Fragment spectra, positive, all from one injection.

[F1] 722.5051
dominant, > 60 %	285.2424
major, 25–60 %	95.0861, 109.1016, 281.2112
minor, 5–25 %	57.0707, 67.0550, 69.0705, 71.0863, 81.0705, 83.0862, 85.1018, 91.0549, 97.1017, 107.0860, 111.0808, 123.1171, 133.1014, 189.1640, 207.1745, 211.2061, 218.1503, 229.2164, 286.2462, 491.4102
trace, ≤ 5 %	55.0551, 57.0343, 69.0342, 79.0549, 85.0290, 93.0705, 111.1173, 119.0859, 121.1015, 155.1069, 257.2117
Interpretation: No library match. No formula scored well. Fragments with one fitting formula: 111.0808 C7H11O+, 109.1016 C8H13+, 107.0860 C8H11+, 97.1017 C7H13+, 95.0861 C7H11+, 91.0549 C7H7+, 85.1018 C6H13+, 83.0862 C6H11+, 81.0705 C6H9+, 71.0863 C5H11+, 69.0705 C5H9+, 67.0550 C5H7+, 57.0707 C4H9+.

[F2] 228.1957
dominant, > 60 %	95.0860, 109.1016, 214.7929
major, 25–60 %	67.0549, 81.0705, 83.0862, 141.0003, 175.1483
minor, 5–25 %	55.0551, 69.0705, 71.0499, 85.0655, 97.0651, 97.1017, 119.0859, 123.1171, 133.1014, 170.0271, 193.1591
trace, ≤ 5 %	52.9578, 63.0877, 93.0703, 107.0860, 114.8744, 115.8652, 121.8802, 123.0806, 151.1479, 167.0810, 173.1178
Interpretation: Ion formula C13H26NO2+; adduct and structure open.
Fragment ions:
  55.0551 C4H7+
  67.0549 C5H7+
  69.0705 C5H9+
  71.0499 C4H7O+
  81.0705 C6H9+
  83.0862 C6H11+
  85.0655 C5H9O+
  95.0860 C7H11+
  97.0651 C6H9O+
  97.1017 C7H13+
  107.0860 C8H11+
  109.1016 C8H13+
  119.0859 C9H11+
  123.0806 C8H11O+
  133.1014 C10H13+
  175.1483 C13H19+
  193.1591 C13H21O+

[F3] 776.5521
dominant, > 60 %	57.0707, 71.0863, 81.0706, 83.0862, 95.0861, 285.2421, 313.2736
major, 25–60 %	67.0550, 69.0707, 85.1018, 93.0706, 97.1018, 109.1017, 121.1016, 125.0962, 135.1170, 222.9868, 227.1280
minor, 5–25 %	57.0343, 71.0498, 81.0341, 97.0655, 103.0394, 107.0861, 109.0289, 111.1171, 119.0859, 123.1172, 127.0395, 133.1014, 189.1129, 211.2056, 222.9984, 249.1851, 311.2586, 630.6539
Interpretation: Ion formula probably C41H78NO12+.
Fragment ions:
  57.0343 C3H5O+
  57.0707 C4H9+
  67.0550 C5H7+
  69.0707 C5H9+
  71.0498 C4H7O+
  71.0863 C5H11+
  81.0341 C5H5O+
  81.0706 C6H9+
  83.0862 C6H11+
  85.1018 C6H13+
  93.0706 C7H9+
  95.0861 C7H11+
  97.0655 C6H9O+
  97.1018 C7H13+
  103.0394 C4H7O3+
  107.0861 C8H11+
  109.0289 C6H5O2+
  109.1017 C8H13+
  111.1171 C8H15+
  119.0859 C9H11+
  125.0962 C8H13O+
  127.0395 C6H7O3+
  133.1014 C10H13+
  189.1129 C9H17O4+

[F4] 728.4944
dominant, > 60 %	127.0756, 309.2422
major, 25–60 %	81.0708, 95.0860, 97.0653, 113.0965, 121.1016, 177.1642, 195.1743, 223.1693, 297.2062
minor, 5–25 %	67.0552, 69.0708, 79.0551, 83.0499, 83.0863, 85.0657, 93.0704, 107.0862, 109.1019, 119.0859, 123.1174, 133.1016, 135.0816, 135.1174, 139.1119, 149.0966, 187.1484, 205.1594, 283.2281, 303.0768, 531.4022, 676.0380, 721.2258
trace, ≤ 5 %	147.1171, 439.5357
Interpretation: Ion formula probably C39H70NO11+.
Fragment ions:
  67.0552 C5H7+
  69.0708 C5H9+
  79.0551 C6H7+
  81.0708 C6H9+
  83.0499 C5H7O+
  83.0863 C6H11+
  85.0657 C5H9O+
  93.0704 C7H9+
  95.0860 C7H11+
  97.0653 C6H9O+
  107.0862 C8H11+
  109.1019 C8H13+
  113.0965 C7H13O+
  119.0859 C9H11+
  127.0756 C7H11O2+
  133.1016 C10H13+
  135.0816 C9H11O+
  139.1119 C9H15O+
  147.1171 C11H15+
  149.0966 C10H13O+
  177.1642 C13H21+
  187.1484 C14H19+
  205.1594 C14H21O+
  283.2281 C17H31O3+

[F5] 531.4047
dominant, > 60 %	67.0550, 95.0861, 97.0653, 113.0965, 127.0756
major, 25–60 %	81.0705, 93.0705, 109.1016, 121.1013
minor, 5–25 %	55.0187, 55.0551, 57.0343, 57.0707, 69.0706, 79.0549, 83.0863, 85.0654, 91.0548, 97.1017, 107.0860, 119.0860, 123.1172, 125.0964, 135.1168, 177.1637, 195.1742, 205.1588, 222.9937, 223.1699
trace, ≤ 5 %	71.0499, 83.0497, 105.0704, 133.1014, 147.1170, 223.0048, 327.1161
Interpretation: Ion formula probably C33H55O5+.
Fragment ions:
  55.0187 C3H3O+
  55.0551 C4H7+
  57.0343 C3H5O+
  57.0707 C4H9+
  67.0550 C5H7+
  69.0706 C5H9+
  71.0499 C4H7O+
  79.0549 C6H7+
  81.0705 C6H9+
  83.0497 C5H7O+
  83.0863 C6H11+
  85.0654 C5H9O+
  91.0548 C7H7+
  93.0705 C7H9+
  95.0861 C7H11+
  97.0653 C6H9O+
  97.1017 C7H13+
  105.0704 C8H9+
  107.0860 C8H11+
  109.1016 C8H13+
  113.0965 C7H13O+
  119.0860 C9H11+
  125.0964 C8H13O+
  127.0756 C7H11O2+
  133.1014 C10H13+
  147.1170 C11H15+
  223.1699 C14H23O2+

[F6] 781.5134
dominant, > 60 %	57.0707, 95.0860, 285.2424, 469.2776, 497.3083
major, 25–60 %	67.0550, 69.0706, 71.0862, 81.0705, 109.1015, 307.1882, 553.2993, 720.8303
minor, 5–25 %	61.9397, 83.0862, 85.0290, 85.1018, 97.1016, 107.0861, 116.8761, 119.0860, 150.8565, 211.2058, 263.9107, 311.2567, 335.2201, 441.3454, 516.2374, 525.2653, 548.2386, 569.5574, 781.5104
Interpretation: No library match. No formula scored well. Fragments with one fitting formula: 119.0860 C9H11+, 109.1015 C8H13+, 107.0861 C8H11+, 97.1016 C7H13+, 95.0860 C7H11+, 85.1018 C6H13+, 85.0290 C4H5O2+, 83.0862 C6H11+, 81.0705 C6H9+, 71.0862 C5H11+, 69.0706 C5H9+, 67.0550 C5H7+, 57.0707 C4H9+.

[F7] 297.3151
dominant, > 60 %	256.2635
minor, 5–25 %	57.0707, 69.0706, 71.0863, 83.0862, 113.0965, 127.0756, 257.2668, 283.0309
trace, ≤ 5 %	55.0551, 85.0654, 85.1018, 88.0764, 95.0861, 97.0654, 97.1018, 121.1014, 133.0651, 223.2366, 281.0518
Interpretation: Ion C20H41O+, likely [M+H]+ of C20H40O; structure open. Some main peaks are unassigned, so the spectrum may be mixed.

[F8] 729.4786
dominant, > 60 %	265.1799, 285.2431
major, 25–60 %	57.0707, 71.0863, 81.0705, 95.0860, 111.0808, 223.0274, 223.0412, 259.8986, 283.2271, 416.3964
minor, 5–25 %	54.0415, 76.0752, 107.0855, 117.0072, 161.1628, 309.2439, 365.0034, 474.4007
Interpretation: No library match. No formula scored well. Fragments with one fitting formula: 111.0808 C7H11O+, 95.0860 C7H11+, 81.0705 C6H9+, 71.0863 C5H11+.

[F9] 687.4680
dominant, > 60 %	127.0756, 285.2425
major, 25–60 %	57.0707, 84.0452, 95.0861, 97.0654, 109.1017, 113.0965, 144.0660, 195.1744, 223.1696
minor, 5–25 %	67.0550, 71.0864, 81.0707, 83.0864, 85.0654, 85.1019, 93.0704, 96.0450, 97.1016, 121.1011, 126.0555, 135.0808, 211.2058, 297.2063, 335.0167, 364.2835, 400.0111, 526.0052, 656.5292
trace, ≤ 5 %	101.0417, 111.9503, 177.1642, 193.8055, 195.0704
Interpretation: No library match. No formula scored well. Fragments with one fitting formula: 144.0660 C6H10NO3+, 135.0808 C9H11O+, 127.0756 C7H11O2+, 126.0555 C6H8NO2+, 113.0965 C7H13O+, 109.1017 C8H13+, 97.1016 C7H13+, 97.0654 C6H9O+, 96.0450 C5H6NO+, 95.0861 C7H11+, 93.0704 C7H9+, 85.1019 C6H13+, 85.0654 C5H9O+, 84.0452 C4H6NO+, 83.0864 C6H11+, 81.0707 C6H9+, 71.0864 C5H11+, 67.0550 C5H7+. Possible markers: 84.0452 (glutamate or glutamine fragment).

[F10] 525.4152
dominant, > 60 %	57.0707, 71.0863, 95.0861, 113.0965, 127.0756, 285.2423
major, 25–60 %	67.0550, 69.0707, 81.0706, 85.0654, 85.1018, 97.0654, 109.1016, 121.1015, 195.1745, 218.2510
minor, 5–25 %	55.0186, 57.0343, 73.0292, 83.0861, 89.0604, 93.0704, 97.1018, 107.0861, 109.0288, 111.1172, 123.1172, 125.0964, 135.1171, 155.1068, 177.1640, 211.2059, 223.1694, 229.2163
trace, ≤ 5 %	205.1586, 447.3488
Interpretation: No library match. Formula candidates: C31H57O6+, score 0.84. If right, neutral C31H56O6, [M+H]+. If C31H57O6+: peaks explained: 447.3488 C28H47O4+, 211.2059 C14H27O+, 195.1745 C13H23O+, 177.1640 C13H21+, 155.1068 C9H15O2+, 127.0756 C7H11O2+, 125.0964 C8H13O+, 113.0965 C7H13O+, 111.1172 C8H15+, 109.1016 C8H13+, 109.0288 C6H5O2+, 107.0861 C8H11+, 97.1018 C7H13+, 97.0654 C6H9O+, 95.0861 C7H11+, 93.0704 C7H9+, 85.1018 C6H13+, 85.0654 C5H9O+, 83.0861 C6H11+, 81.0706 C6H9+, 73.0292 C3H5O2+, 71.0863 C5H11+, 69.0707 C5H9+, 67.0550 C5H7+, 57.0707 C4H9+, 57.0343 C3H5O+, 55.0186 C3H3O+.

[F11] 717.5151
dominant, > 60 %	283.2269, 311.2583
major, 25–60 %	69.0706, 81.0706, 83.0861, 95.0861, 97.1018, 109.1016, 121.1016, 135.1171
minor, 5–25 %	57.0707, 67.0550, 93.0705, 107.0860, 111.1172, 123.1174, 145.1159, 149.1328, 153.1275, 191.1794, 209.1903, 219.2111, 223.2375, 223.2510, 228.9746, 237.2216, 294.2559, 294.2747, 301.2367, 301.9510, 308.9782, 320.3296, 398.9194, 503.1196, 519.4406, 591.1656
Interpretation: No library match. No formula scored well. Fragments with one fitting formula: 111.1172 C8H15+, 109.1016 C8H13+, 107.0860 C8H11+, 97.1018 C7H13+, 95.0861 C7H11+, 93.0705 C7H9+, 83.0861 C6H11+, 81.0706 C6H9+, 69.0706 C5H9+, 67.0550 C5H7+, 57.0707 C4H9+.

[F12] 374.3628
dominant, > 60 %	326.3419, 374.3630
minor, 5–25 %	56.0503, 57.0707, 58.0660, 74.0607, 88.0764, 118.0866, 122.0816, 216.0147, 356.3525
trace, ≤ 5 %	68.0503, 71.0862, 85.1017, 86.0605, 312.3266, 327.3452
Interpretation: Ion formula C22H48NO3+; adduct and structure open.

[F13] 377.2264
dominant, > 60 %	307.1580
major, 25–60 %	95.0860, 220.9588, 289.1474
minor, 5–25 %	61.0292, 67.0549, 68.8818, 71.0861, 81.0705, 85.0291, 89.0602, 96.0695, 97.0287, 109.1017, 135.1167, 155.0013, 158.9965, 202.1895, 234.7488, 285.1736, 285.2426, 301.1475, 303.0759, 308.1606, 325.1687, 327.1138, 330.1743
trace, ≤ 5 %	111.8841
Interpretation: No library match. No formula scored well. Fragments with one fitting formula: 109.1017 C8H13+, 97.0287 C5H5O2+, 95.0860 C7H11+, 89.0602 C4H9O2+, 85.0291 C4H5O2+, 81.0705 C6H9+, 71.0861 C5H11+, 67.0549 C5H7+, 61.0292 C2H5O2+.

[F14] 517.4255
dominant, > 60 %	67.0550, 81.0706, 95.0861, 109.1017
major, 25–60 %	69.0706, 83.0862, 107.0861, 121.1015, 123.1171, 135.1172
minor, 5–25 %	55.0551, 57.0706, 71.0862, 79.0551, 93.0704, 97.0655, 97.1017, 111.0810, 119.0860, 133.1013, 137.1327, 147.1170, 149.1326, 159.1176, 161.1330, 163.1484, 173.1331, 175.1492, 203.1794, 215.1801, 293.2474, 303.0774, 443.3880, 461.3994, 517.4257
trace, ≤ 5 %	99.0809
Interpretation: Ion formula probably C33H57O4+.
Fragment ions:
  55.0551 C4H7+
  57.0706 C4H9+
  67.0550 C5H7+
  69.0706 C5H9+
  71.0862 C5H11+
  79.0551 C6H7+
  81.0706 C6H9+
  83.0862 C6H11+
  93.0704 C7H9+
  95.0861 C7H11+
  97.0655 C6H9O+
  97.1017 C7H13+
  99.0809 C6H11O+
  107.0861 C8H11+
  109.1017 C8H13+
  111.0810 C7H11O+
  119.0860 C9H11+
  133.1013 C10H13+
  137.1327 C10H17+
  147.1170 C11H15+
  149.1326 C11H17+
  159.1176 C12H15+
  161.1330 C12H17+
  163.1484 C12H19+
  173.1331 C13H17+
  175.1492 C13H19+
  215.1801 C16H23+
  517.4257 C33H57O4+ (precursor)

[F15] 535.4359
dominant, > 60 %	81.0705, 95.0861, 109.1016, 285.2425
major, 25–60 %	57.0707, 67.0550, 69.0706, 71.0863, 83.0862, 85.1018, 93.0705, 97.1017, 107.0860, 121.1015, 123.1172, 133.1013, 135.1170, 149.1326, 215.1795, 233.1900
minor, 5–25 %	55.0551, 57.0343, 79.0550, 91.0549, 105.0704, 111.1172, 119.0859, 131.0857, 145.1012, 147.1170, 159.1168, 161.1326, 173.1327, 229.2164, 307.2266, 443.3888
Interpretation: Ion C33H59O5+, likely [M+H]+ of C33H58O5; structure open. Class: Glycerolipids.
Fragment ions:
  55.0551 C4H7+
  57.0343 C3H5O+
  57.0707 C4H9+
  67.0550 C5H7+
  69.0706 C5H9+
  71.0863 C5H11+
  79.0550 C6H7+
  81.0705 C6H9+
  83.0862 C6H11+
  85.1018 C6H13+
  91.0549 C7H7+
  93.0705 C7H9+
  95.0861 C7H11+
  97.1017 C7H13+
  105.0704 C8H9+
  107.0860 C8H11+
  109.1016 C8H13+
  111.1172 C8H15+
  119.0859 C9H11+
  131.0857 C10H11+
  133.1013 C10H13+
  145.1012 C11H13+
  147.1170 C11H15+
  149.1326 C11H17+
  159.1168 C12H15+
  161.1326 C12H17+
  173.1327 C13H17+
